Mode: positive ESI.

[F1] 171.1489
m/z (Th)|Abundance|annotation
55.0548|0.04|C4H7+
57.0703|0.05|C4H9+
60.0448|0.50|C2H6NO+
71.0858|0.03|C5H11+
72.0446|0.44|C3H6NO+ loss of C6H13N
83.0856|0.14|C6H11+ (*C1CCCCC1)
88.9525|0.33|
89.0709|0.69|C3H9N2O+ loss of C6H10
106.9631|0.07|
107.9504|0.05|
124.9738|0.06|
125.9609|0.03|
130.9664|0.13|
140.0527|0.05|
148.0186|0.05|
148.9770|0.26|
154.1228|0.04|C9H16NO+ loss of NH3
171.1491|1.00|precursor
ID: Likely 3-Cyclohexyl-1,1-dimethylurea, CN(C)C(=O)NC1CCCCC1 (C9H18N2O, [M+H]+). Confidence 0.71. Retention time: 4.7 min.
Possible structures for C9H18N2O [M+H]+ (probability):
  71% 3-Cyclohexyl-1,1-dimethylurea, CN(C)C(=O)NC1CCCCC1
  29% none of these

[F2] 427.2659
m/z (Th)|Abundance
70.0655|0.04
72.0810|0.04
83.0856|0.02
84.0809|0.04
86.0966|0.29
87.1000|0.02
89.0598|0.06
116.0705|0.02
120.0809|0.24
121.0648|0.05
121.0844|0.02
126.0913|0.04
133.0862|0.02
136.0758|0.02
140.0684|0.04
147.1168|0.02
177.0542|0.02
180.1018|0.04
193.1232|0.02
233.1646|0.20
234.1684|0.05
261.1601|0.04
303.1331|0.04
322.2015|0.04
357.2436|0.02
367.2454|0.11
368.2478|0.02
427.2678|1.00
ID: Mass differences fit C2H4O2 to 367.2454. Small ions: 147.1168 C11H15+, 136.0758 C8H10NO+, 133.0862 C6H13O3+, 126.0913 C7H12NO+, 121.0648 C8H9O+, 120.0809 C8H10N+, 116.0705 C5H10NO2+, 89.0598 C4H9O2+, 86.0966 C5H12N+, 84.0809 C5H10N+, 83.0856 C6H11+, 72.0810 C4H10N+, 70.0655 C4H8N+. Retention time: 3.6 min.

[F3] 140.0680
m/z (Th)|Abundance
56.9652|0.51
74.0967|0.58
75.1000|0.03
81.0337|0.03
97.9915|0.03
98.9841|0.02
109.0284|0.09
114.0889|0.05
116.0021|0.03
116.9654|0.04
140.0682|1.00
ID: Not annotated. Retention time: 4.7 min.

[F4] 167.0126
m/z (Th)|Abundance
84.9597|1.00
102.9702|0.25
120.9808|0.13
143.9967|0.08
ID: Likely inorganic or metal-containing ion. Confidence 0.80. Retention time: 4.9 min.

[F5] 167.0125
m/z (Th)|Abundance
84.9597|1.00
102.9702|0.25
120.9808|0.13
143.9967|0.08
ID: Likely inorganic or metal-containing ion. Confidence 0.80. Retention time: 4.1 min.

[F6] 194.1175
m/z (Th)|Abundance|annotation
58.0656|0.14|C3H8N+
59.0496|0.03|C3H7O+
89.0596|0.06|
107.0490|0.03|C7H7O+ loss of C4H9NO
135.0440|0.42|C8H7O2+ loss of C3H9N
138.0549|0.06|C7H8NO2+ loss of C4H8
154.1225|0.03|
170.9733|0.03|
194.1175|1.00|precursor
ID: Tentatively (4-carboxyphenyl)methyl-trimethylazanium, C[N+](C)(C)Cc1ccc(C(=O)O)cc1 (C11H16NO2, [M]+). Confidence 0.54. Retention time: 3.6 min.
Possible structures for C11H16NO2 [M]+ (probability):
  54% (4-carboxyphenyl)methyl-trimethylazanium, C[N+](C)(C)Cc1ccc(C(=O)O)cc1
  6% (3-carboxyphenyl)methyl-trimethylazanium, C[N+](C)(C)Cc1cccc(C(=O)O)c1
  40% none of these

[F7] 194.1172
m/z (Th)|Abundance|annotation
58.0656|0.15|C3H8N+
89.0596|0.06|
135.0439|0.51|C8H7O2+ loss of C3H9N
154.1225|0.02|
194.1174|1.00|precursor
ID: Tentatively (4-carboxyphenyl)methyl-trimethylazanium, C[N+](C)(C)Cc1ccc(C(=O)O)cc1 (C11H16NO2, [M]+). Confidence 0.56. Retention time: 4.5 min.
Possible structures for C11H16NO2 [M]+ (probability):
  56% (4-carboxyphenyl)methyl-trimethylazanium, C[N+](C)(C)Cc1ccc(C(=O)O)cc1
  6% (3-carboxyphenyl)methyl-trimethylazanium, C[N+](C)(C)Cc1cccc(C(=O)O)c1
  38% none of these

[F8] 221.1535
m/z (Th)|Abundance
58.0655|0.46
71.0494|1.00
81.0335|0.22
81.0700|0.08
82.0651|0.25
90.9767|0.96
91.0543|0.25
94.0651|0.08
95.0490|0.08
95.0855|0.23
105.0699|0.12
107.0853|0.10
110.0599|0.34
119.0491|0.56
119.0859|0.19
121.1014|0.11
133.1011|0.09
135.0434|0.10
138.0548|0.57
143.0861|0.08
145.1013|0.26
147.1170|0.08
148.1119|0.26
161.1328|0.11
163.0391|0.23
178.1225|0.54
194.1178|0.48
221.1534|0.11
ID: Composition C14H21O2+; not identified further. Much of the strong signal is not assigned to this ion. Retention time: 3.6 min.

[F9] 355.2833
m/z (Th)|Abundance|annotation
60.0449|0.33|
67.0545|0.74|C5H7+
69.0701|0.20|C5H9+
71.0858|0.40|C5H11+
79.0544|0.44|C6H7+
81.0700|1.00|C6H9+
91.0542|0.19|C7H7+
93.0700|0.62|C7H9+
95.0854|0.70|C7H11+
97.0648|0.12|C6H9O+
99.0805|0.30|C6H11O+
105.0698|0.32|C8H9+
107.0854|0.55|C8H11+
109.1011|0.47|C8H13+
111.0804|0.13|C7H11O+
119.0856|0.29|C9H11+
121.1014|0.49|C9H13+
131.0854|0.21|C10H11+
133.1009|0.48|C10H13+
135.1168|0.72|C10H15+
145.1006|0.37|C11H13+
147.1170|0.28|C11H15+
149.1324|0.31|C11H17+
159.1171|0.46|C12H15+
161.1326|0.26|C12H17+
171.1167|0.12|C13H15+
187.1477|0.23|C14H19+
308.8992|0.12|
ID: C21H39O4+; most likely C21H38O4 as [M+H]+. No structure assigned. Confidence 0.82. Retention time: 4.8 min.

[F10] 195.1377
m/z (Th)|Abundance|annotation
58.0656|0.33|
67.0547|0.28|C5H7+
79.0543|0.20|C6H7+
81.0337|0.44|C5H5O+
81.0700|0.59|C6H9+
89.0597|0.98|
91.0541|0.15|C7H7+
93.0698|0.51|C7H9+
95.0857|0.23|C7H11+
107.0490|0.15|C7H7O+ loss of C5H12O
107.0852|0.18|C8H11+ loss of C4H8O2
113.9636|0.68|
117.0696|0.14|C9H9+ loss of C3H10O2
121.0646|0.19|C8H9O+ loss of C4H10O
121.1011|0.18|C9H13+ loss of C3H6O2
131.0855|0.20|C10H11+ loss of C2H8O2
131.9741|0.48|
133.0860|0.18|
133.1007|0.15|C10H13+ loss of C2H6O2
135.0441|1.00|
135.1167|0.49|C10H15+ loss of C2H4O2
136.0474|0.25|
149.1321|0.25|C11H17+ loss of CH2O2
149.9615|0.16|
154.1224|0.52|
159.1167|0.13|C12H15+ loss of 2 H2O
177.1270|0.24|C12H17O+ loss of H2O
195.1377|0.27|precursor
ID: Composition C12H19O2+; not identified further. Confidence 1.00. Retention time: 4.4 min.

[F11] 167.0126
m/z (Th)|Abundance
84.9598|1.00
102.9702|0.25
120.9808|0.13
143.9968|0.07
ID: Likely inorganic or metal-containing ion. Confidence 0.80. Retention time: 3.8 min.

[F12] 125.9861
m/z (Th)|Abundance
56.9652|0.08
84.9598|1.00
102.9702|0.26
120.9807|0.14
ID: Likely calcium adduct ion: CaC3H4NO2+. Confidence 0.65. Retention time: 4.7 min.

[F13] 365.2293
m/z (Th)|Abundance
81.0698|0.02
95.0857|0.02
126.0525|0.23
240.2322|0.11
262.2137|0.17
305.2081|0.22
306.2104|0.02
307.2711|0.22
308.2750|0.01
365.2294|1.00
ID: Composition C19H34NaO5+; not identified further. Another ion of the same compound would help confirm this. Retention time: 4.9 min.

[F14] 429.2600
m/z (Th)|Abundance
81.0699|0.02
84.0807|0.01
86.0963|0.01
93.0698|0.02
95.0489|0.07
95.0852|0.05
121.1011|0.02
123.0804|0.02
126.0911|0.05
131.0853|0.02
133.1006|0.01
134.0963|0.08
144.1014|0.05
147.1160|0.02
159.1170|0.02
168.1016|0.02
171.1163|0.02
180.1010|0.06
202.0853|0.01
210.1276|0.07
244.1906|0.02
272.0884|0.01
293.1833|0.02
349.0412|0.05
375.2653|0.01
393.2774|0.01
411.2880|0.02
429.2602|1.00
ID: Small ions: 171.1163 C13H15+, 159.1170 C12H15+, 147.1160 C11H15+, 134.0963 C9H12N+, 133.1006 C10H13+, 131.0853 C10H11+, 123.0804 C8H11O+, 121.1011 C9H13+, 95.0852 C7H11+, 93.0698 C7H9+, 86.0963 C5H12N+, 84.0807 C5H10N+, 81.0699 C6H9+. Retention time: 4.2 min.

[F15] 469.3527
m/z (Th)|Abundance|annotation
81.0699|0.23|C6H9+
93.0699|0.16|C7H9+
95.0855|0.30|C7H11+
107.0855|0.30|C8H11+
109.1011|0.30|C8H13+
119.0855|0.19|C9H11+
141.0911|0.16|C8H13O2+
145.1013|0.23|C11H13+
157.1011|0.23|C12H13+
159.1169|0.21|C12H15+
160.0757|0.30|
171.1166|0.17|C13H15+
173.1323|0.17|C13H17+
199.1480|0.73|C15H19+
211.1486|0.16|C16H19+
213.1638|0.23|C16H21+
251.1794|0.21|C19H23+
253.1948|0.27|C19H25+
271.2052|0.18|
281.2259|0.35|
283.2408|0.22|
305.2256|0.41|
323.2369|1.00|
341.2475|0.82|
359.2586|0.59|
361.2891|0.16|
379.2993|0.56|C27H39O+ loss of H10O5
397.3104|0.42|C27H41O2+ loss of H8O4
ID: Ion formula probably C27H49O6+. Another ion of the same compound would help confirm this. Confidence 0.74. Retention time: 4.4 min.

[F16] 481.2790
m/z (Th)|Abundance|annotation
99.0440|0.34|C5H7O2+
113.0596|0.15|C6H9O2+
127.0755|0.19|C7H11O2+
133.1012|0.14|C10H13+
175.0753|0.29|C11H11O2+
177.0914|0.17|C11H13O2+
183.1162|0.16|C14H15+
185.1323|0.24|C14H17+
189.0900|0.18|C12H13O2+
191.1067|0.17|C12H15O2+
211.1121|0.17|C15H15O+
213.1279|0.17|C15H17O+
225.1279|0.15|C16H17O+
227.1431|0.66|C16H19O+
265.1584|0.31|
283.1689|0.15|
307.1685|0.66|
325.1793|0.73|
339.1948|0.23|
343.1903|0.27|
349.1797|0.22|C23H25O3+
367.1898|0.35|C23H27O4+
385.2428|0.16|
391.2256|0.19|C26H31O3+ loss of H10O5
409.2368|0.39|C26H33O4+ loss of H8O4
427.2474|0.36|C26H35O5+ loss of 3 H2O
445.2577|1.00|C26H37O6+ loss of 2 H2O
446.2607|0.17|
ID: Ion formula probably C26H41O8+. Another ion of the same compound would help confirm this. Confidence 0.75. Retention time: 3.8 min.

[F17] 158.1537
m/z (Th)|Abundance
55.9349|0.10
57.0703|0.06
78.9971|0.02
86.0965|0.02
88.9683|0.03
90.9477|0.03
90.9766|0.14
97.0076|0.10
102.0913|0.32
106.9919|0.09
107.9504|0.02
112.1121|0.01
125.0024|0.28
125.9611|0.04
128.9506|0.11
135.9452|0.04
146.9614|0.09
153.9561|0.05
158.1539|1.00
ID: C9H20NO+; most likely C9H19NO as [M+H]+. No structure assigned. Retention time: 4.8 min.

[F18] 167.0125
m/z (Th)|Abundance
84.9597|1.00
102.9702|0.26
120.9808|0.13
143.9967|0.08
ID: Likely inorganic or metal-containing ion. Confidence 0.80. Retention time: 4.7 min.

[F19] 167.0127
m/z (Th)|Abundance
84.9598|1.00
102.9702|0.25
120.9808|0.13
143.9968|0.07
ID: Likely inorganic or metal-containing ion. Confidence 0.80. Retention time: 3.6 min.

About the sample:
Species: Homo sapiens
MS platform: Q Exactive
Sample: treatment: stored dry (no buffer); method: C18 RP UHPLC positive, Q Exactive; material: stool
Study: Neurogerm Core buffer-stored samples.
MassIVE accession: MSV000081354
